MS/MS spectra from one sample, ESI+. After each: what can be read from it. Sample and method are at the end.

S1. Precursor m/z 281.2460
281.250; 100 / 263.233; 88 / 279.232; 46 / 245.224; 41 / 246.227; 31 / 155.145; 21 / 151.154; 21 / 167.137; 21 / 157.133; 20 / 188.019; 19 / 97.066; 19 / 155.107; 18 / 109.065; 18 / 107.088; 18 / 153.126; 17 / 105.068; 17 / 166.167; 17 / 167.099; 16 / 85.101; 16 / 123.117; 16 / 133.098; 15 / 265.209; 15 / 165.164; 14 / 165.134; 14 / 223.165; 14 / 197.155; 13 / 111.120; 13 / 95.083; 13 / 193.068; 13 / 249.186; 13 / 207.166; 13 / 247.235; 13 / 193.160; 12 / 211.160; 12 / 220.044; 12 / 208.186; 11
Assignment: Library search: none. No confident formula. Losses from the precursor: 2 H2O to 245.224. Low-mass fragments fit 165.164 C12H21+, 123.117 C9H15+, 85.101 C6H13+. It comes off at 6.3 min.

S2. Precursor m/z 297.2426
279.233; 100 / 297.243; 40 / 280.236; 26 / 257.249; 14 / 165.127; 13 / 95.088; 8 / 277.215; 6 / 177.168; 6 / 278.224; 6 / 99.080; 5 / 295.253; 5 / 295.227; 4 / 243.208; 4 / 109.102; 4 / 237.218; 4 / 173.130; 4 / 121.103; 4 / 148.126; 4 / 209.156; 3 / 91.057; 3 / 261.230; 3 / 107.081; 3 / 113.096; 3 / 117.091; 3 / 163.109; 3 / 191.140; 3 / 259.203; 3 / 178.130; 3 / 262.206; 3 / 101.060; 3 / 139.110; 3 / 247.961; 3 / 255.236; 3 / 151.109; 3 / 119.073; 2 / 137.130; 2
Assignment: Ion C18H33O3+, likely [M+H]+ of C18H32O3; structure open. It comes off at 6.3 min.
Fragment ions: 297.243 precursor; 279.233 C18H31O2+ loss of H2O; 165.127 C11H17O+ loss of C7H16O2; 109.102 C8H13+ loss of C10H20O3; 99.080 C6H11O+ loss of C12H22O2

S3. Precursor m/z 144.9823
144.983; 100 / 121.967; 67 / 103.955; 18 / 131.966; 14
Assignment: Tentative composition C5H2N2NaS+. A better scan would help confirm this. It comes off at 6.3 min.

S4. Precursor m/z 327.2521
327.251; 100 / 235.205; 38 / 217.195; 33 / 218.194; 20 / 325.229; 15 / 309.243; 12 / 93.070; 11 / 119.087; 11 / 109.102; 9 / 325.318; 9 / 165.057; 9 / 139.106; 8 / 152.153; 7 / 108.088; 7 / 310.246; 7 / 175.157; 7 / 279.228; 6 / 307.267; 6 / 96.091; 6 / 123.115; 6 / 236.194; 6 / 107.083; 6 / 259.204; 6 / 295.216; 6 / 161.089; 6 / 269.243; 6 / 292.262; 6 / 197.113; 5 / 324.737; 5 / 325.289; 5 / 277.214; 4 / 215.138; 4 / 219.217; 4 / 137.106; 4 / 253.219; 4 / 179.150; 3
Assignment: Tentatively the lipid MG 16:2 (C19H34O4, [M+H]+). It comes off at 6.3 min.

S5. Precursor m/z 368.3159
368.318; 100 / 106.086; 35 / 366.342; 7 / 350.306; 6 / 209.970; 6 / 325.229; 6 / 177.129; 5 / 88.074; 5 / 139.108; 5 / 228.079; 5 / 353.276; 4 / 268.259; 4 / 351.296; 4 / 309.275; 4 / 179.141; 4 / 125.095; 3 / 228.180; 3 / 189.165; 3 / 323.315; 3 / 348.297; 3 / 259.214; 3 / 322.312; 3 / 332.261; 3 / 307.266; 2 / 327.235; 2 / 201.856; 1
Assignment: Tentatively the lipid FA 18:2 amide of diethanolamine (C22H41NO3, [M+H]+). It comes off at 6.4 min.

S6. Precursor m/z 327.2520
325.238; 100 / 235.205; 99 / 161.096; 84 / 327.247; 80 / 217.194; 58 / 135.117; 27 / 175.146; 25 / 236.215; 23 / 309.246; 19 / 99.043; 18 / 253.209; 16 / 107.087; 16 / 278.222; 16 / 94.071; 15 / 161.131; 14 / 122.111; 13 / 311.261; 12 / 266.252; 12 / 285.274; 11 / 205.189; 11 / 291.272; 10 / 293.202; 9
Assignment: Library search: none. Candidate ion formulas, none certain: C19H35O4+ (score 0.71, explains 55%). The first would be C19H34O4 as [M+H]+. If C19H35O4+: assigned ions: 235.205 C16H27O+, 217.194 C16H25+, 161.096 C11H13O+, 135.117 C10H15+, 99.043 C5H7O2+. It comes off at 6.4 min.

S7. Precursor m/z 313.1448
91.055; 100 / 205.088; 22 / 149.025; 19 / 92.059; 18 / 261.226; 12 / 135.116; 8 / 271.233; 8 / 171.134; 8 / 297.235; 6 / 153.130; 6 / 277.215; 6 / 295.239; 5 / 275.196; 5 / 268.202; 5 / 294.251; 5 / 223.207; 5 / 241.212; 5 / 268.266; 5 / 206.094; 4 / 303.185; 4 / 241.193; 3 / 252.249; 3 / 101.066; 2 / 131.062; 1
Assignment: [M+H]+ of C19H20O4; probably Benzyl butyl phthalate, CCCCOC(=O)c1ccccc1C(=O)OCc1ccccc1 or a near isomer. It comes off at 6.3 min.
Chance of each structure for C19H20O4 [M+H]+: 0.43 Benzyl butyl phthalate, CCCCOC(=O)c1ccccc1C(=O)OCc1ccccc1; 0.57 other
Fragment ions: 135.116 C10H15+ loss of C9H6O4; 91.055 C7H7+

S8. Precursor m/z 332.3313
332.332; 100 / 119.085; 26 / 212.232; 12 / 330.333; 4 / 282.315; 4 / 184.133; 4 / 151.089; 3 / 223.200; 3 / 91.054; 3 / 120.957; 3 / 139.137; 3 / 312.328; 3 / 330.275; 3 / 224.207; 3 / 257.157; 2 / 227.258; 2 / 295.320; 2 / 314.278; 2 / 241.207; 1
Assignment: [M]+ of C23H42N; probably Benzyl-dimethyl-tetradecylammonium, CCCCCCCCCCCCCC[N+](C)(C)Cc1ccccc1 or a near isomer. It comes off at 6.4 min.

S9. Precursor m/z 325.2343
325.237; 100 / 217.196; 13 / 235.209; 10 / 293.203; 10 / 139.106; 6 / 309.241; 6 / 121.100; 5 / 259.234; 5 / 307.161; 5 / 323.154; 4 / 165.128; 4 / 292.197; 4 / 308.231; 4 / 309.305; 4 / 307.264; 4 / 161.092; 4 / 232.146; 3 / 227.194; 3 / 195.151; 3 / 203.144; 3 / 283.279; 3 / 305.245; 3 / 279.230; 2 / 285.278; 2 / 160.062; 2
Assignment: Tentative composition C19H33O4+. A better scan would help confirm this. It comes off at 6.4 min.

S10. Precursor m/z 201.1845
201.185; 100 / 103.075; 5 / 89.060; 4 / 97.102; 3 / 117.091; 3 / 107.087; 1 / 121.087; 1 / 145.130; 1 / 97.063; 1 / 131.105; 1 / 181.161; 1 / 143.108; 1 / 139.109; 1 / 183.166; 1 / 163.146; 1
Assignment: Ion C12H25O2+, likely [M+H]+ of C12H24O2; structure open. Class: Fatty Acyls. A better scan would help confirm this. It comes off at 6.3 min.
Fragment ions: 201.185 precursor; 131.105 C7H15O2+ loss of C5H10; 117.091 C6H13O2+ loss of C6H12; 103.075 C5H11O2+ loss of C7H14; 97.063 C6H9O+ loss of C6H16O

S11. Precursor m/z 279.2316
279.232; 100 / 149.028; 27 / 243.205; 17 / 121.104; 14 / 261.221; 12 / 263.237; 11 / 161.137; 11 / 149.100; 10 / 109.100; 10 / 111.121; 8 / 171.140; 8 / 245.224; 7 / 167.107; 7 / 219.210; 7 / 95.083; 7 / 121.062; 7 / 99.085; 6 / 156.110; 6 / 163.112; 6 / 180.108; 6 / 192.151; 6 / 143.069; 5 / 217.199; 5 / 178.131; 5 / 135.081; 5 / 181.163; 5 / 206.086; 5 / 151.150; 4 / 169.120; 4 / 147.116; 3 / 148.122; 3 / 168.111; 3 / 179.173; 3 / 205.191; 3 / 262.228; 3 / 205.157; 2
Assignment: Ion formula C18H31O2+; adduct and structure open. It comes off at 6.3 min.

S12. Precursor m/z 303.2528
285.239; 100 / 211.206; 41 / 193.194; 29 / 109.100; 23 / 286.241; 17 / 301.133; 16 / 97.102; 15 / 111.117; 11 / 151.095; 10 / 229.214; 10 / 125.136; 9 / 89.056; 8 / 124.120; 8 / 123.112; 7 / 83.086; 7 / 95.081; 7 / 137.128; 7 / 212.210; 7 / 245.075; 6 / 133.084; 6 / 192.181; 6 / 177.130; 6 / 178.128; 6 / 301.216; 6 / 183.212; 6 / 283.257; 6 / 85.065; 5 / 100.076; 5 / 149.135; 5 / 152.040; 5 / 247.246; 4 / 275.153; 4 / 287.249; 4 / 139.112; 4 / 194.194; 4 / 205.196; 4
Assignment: Ion formula C17H35O4+; adduct and structure open. It comes off at 6.3 min.

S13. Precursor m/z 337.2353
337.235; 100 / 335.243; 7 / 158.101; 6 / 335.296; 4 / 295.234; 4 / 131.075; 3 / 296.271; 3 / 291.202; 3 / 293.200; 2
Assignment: Tentative composition C20H33O4+. A better scan would help confirm this. It comes off at 6.4 min.

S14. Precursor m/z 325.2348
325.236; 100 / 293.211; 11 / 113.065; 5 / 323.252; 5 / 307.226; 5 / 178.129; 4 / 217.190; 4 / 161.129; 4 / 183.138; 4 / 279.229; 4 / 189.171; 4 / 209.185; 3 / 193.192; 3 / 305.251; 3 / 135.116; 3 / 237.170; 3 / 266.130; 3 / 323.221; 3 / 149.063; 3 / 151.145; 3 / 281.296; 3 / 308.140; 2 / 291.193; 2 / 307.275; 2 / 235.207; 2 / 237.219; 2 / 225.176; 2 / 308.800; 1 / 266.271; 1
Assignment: Tentative composition C19H33O4+. A better scan would help confirm this. It comes off at 6.4 min.

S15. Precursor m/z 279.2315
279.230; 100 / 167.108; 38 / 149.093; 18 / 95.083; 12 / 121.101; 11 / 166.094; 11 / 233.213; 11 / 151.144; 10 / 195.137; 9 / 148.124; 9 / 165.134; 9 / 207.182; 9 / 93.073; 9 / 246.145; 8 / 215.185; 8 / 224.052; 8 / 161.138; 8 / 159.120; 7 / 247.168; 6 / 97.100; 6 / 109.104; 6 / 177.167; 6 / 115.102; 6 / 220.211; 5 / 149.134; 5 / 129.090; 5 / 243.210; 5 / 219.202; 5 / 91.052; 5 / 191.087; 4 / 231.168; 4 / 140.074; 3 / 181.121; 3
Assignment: Ion formula C18H31O2+; adduct and structure open. It comes off at 6.4 min.

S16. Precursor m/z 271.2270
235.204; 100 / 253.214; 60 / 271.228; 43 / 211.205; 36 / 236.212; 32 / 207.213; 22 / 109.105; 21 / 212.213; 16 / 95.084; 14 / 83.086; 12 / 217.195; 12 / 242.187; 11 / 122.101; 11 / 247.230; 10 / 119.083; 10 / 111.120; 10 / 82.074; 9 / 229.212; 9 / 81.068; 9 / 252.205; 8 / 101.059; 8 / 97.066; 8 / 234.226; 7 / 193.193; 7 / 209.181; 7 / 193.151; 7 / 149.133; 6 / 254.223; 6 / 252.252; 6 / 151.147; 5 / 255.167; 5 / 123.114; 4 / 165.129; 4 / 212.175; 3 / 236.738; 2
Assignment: Ion C16H31O3+, likely [M+H]+ of C16H30O3; structure open. A better scan would help confirm this. It comes off at 6.3 min.
Fragment ions: 271.228 precursor; 253.214 C16H29O2+ loss of H2O; 235.204 C16H27O+ loss of 2 H2O; 217.195 C16H25+ loss of 3 H2O; 211.205 C14H27O+ loss of C2H4O2; 151.147 C11H19+ loss of C5H12O3; 149.133 C11H17+ loss of C5H14O3; 101.059 C5H9O2+ loss of C11H22O; 97.066 C6H9O+ loss of C10H22O2; 83.086 C6H11+ loss of C10H20O3; 81.068 C6H9+ loss of C10H22O3

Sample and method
Sample origin: Homo sapiens
MS platform: maXis
Preparation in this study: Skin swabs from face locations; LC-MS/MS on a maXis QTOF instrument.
Sample metadata: time: day 14, 4 hours after use; material: facial skin swab; treatment: Colgate facial cleanser
Title: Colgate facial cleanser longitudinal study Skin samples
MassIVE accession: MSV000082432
